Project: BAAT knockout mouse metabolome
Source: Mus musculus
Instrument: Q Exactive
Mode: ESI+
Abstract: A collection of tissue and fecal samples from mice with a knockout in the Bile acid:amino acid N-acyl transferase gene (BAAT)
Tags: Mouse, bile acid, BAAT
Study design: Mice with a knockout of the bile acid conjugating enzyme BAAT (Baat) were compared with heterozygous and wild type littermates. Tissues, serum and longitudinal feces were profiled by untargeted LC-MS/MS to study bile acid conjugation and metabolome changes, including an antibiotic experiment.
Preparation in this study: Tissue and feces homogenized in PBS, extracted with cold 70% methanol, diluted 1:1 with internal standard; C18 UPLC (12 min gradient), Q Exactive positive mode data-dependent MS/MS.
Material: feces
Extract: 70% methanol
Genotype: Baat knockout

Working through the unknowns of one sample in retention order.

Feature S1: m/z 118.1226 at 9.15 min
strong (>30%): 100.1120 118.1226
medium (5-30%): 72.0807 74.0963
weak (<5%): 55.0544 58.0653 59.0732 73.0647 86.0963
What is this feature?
Likely N,N-Diethylethanolamine, CCN(CC)CCO (C6H15NO, [M+H]+). Class: Organonitrogen compounds. (p = 0.89).
Assigned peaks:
- 55.0544 C4H7+ (loss of C2H9NO)
- 58.0653 C3H8N+ (loss of C3H8O)
- 72.0807 C4H10N+ (loss of C2H6O)
- 74.0963 C4H12N+ (loss of C2H4O)
- 86.0963 C5H12N+ (loss of CH4O)
- 100.1120 C6H14N+ (loss of H2O)
- 118.1226 C6H16NO+ precursor
Structure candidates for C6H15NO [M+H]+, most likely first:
- N,N-Diethylethanolamine, CCN(CC)CCO (89%)
- none of these (11%)

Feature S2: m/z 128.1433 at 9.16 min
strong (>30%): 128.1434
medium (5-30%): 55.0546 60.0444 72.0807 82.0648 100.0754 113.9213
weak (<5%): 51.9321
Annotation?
C8H18N+; most likely C8H17N as [M+H]+. No structure assigned.

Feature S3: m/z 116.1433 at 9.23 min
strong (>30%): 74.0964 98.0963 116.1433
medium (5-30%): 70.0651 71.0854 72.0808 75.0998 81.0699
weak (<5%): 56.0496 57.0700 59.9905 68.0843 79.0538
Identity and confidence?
Ion formula C7H18N+; adduct and structure open. A better scan would help confirm this.

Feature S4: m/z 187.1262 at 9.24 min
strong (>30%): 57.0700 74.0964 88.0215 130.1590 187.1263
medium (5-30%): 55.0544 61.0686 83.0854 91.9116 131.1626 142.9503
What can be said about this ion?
Tentatively 3-cyclohexyl-1,1-dimethylthiourea, CN(C)C(=S)NC1CCCCC1 (C9H18N2S, [M+H]+). This spectrum alone may not be enough to confirm it. (p = 0.51).
Assigned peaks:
- 55.0544 C4H7+
- 57.0700 C4H9+
- 74.0964 C4H12N+
- 83.0854 C6H11+
- 88.0215 C3H6NS+ (loss of C6H13N)
- 187.1263 C9H19N2S+ precursor
Structure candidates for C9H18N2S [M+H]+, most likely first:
- 3-cyclohexyl-1,1-dimethylthiourea, CN(C)C(=S)NC1CCCCC1 (51%)
- none of these (49%)

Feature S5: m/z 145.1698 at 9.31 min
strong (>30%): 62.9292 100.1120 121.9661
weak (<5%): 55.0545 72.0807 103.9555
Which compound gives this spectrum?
C8H21N2+; most likely C8H20N2 as [M+H]+. No structure assigned. Some main peaks are unassigned, so the spectrum may be mixed.

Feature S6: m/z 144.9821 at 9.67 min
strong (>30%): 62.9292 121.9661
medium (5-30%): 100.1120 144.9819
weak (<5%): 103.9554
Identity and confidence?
Likely inorganic or metal-containing ion. (p = 0.80)
